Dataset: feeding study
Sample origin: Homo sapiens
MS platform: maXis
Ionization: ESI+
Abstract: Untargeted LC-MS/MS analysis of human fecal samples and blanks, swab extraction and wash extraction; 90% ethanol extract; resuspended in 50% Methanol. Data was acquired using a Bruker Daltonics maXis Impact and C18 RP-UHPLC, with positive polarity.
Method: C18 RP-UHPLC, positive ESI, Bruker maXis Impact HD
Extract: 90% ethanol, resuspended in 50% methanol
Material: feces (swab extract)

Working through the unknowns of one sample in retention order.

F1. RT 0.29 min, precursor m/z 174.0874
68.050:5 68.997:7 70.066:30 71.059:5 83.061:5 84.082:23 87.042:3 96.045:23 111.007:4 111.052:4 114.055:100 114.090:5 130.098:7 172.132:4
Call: Likely formula C6H11N3O3 ([M+H]+, ion C6H12N3O3+).
Possible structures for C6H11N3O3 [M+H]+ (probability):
- 2-oxoarginine, N=C(N)NCCCC(=O)C(=O)O, p=13%
- 5-(hydrazinylmethylideneamino)-2-oxopentanoic acid, NN=CNCCCC(=O)C(=O)O, p=10%
- 2-hydroxy-1-methanehydrazonoylpyrrolidine-2-carboxylic acid, NN=CN1CCCC1(O)C(=O)O, p=7%
- none of these, p=70%

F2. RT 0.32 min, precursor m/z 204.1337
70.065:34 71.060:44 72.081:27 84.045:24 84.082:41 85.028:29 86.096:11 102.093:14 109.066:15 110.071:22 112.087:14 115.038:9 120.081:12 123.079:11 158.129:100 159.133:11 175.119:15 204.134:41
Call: Mass differences fit CH2O2 to 158.129. Tentative composition C8H18N3O3+. This spectrum alone may not be enough to confirm it.

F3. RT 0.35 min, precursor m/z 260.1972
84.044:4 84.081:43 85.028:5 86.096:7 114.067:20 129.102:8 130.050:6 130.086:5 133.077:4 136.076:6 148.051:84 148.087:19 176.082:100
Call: Composition C12H26N3O3+; not identified further. This scan alone may not settle the call. Much of the strong signal is not assigned to this ion.
